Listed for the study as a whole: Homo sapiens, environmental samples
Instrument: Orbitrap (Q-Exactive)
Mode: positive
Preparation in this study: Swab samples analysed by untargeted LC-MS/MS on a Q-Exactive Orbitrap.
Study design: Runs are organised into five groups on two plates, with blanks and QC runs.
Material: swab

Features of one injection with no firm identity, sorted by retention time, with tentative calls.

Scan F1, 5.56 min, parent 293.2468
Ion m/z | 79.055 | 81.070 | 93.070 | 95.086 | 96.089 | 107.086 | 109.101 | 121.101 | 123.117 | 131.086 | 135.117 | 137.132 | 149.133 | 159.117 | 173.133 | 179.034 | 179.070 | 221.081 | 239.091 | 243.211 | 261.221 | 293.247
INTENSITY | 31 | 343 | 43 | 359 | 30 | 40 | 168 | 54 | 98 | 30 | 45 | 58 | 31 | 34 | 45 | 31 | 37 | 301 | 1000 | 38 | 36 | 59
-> Ion C19H33O2+, likely [M+H]+ of C19H32O2; structure open. Much of the strong signal is not assigned to this ion.

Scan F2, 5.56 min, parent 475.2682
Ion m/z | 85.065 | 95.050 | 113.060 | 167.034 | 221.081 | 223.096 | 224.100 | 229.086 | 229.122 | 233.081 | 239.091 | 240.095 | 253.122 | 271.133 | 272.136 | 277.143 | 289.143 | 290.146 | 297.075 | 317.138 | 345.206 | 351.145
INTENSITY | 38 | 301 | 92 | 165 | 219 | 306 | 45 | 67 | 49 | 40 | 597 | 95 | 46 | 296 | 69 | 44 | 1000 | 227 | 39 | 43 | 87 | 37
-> Fragments with one fitting formula: 113.060 C6H9O2+, 95.050 C6H7O+.

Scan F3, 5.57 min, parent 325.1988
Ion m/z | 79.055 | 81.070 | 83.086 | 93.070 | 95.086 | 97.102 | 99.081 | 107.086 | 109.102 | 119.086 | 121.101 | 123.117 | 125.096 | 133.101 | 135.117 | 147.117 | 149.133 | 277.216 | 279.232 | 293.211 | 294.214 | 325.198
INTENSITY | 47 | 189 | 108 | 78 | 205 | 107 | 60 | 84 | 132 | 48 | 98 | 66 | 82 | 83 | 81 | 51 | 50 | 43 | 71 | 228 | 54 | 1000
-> Ion C16H30NaO5+, likely [M+Na]+ of C16H30O5; structure open. This ion alone may not settle the call. (p = 0.91).
Peak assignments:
  79.055 C6H7+
  81.070 C6H9+
  83.086 C6H11+
  93.070 C7H9+
  95.086 C7H11+
  97.102 C7H13+
  99.081 C6H11O+
  107.086 C8H11+
  109.102 C8H13+
  119.086 C9H11+
  123.117 C9H15+
  135.117 C10H15+
  147.117 C11H15+
  149.133 C11H17+
  325.198 precursor

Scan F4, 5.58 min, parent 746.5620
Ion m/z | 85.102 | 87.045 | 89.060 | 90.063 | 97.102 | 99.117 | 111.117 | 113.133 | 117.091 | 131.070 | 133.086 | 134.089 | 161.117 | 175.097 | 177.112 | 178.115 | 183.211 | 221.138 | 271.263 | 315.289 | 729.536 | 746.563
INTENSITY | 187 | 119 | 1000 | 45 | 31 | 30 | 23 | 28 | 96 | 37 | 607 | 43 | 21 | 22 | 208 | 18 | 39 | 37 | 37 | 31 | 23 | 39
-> Tentatively CCCCCCCCCCCCCOCCOCCOCCOCCOCCOCCOCCOCCOCCOCCOCCOCCO or a related isomer (C37H76O13, [M+NH4]+). (p = 0.51).
Ranked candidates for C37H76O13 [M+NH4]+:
  0.37 CCCCCCCCCCCCCOCCOCCOCCOCCOCCOCCOCCOCCOCCOCCOCCOCCO
  0.04 CC(C)CCCCCCCCCCOCCOCCOCCOCCOCCOCCOCCOCCOCCOCCOCCOCCO
  0.59 none of these
Peak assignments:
  85.102 C6H13+
  87.045 C4H7O2+
  89.060 C4H9O2+
  117.091 C6H13O2+
  177.112 C8H17O4+
  746.563 precursor

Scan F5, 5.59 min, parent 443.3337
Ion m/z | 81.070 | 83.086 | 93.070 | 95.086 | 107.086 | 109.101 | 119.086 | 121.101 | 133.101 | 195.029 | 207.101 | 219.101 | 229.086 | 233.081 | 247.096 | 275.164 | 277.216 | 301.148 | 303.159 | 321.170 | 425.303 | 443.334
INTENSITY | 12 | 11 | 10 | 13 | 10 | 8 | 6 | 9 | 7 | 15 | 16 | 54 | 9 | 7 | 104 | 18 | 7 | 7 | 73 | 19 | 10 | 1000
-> The ion is C23H48NaO6+. This ion alone may not settle the call.

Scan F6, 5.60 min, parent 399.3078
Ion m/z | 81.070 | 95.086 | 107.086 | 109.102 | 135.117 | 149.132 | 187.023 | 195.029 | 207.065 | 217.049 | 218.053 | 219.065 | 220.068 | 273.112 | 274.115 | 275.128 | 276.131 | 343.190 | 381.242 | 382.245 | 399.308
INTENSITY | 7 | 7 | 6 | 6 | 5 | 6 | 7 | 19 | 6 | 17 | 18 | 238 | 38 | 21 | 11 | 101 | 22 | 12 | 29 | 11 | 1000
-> The ion is C21H44NaO5+. This ion alone may not settle the call.

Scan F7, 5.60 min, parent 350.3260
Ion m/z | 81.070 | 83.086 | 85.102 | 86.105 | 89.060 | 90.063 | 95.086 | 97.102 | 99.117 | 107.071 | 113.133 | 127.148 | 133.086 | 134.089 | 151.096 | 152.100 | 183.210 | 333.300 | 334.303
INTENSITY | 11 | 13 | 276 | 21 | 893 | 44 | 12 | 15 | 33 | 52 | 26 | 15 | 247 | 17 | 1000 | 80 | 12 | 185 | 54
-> Tentatively 2-[2-(2-tridecoxyethoxy)ethoxy]ethanol, CCCCCCCCCCCCCOCCOCCOCCO or a related isomer (C19H40O4, [M+NH4]+). Class: Organooxygen compounds. (p = 0.57).
Ranked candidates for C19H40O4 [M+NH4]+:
  0.57 2-[2-(2-tridecoxyethoxy)ethoxy]ethanol, CCCCCCCCCCCCCOCCOCCOCCO
  0.07 2-[2-[2-(11-methyldodecoxy)ethoxy]ethoxy]ethanol, CC(C)CCCCCCCCCCOCCOCCOCCO
  0.36 none of these
Peak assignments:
  85.102 C6H13+
  107.071 C4H11O3+
  151.096 C6H15O4+
  333.300 C19H41O4+ (NH3 lost)

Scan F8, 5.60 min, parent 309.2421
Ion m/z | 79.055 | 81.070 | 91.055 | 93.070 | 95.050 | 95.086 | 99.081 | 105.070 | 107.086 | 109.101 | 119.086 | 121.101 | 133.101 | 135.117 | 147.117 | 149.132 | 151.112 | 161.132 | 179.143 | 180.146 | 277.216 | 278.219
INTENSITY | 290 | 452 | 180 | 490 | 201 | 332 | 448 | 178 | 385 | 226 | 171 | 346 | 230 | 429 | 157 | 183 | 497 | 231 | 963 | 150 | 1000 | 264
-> Probably FA 18:3;O methyl ester, C19H32O3, as [M+H]+. (p = 0.74).
Peak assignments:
  79.055 C6H7+
  81.070 C6H9+
  91.055 C7H7+
  93.070 C7H9+
  95.050 C6H7O+
  95.086 C7H11+
  99.081 C6H11O+
  105.070 C8H9+
  107.086 C8H11+
  109.101 C8H13+
  119.086 C9H11+
  135.117 C10H15+
  147.117 C11H15+
  149.132 C11H17+
  151.112 C10H15O+
  161.132 C12H17+
  179.143 C12H19O+
  277.216 C18H29O2+ (CH4O lost)
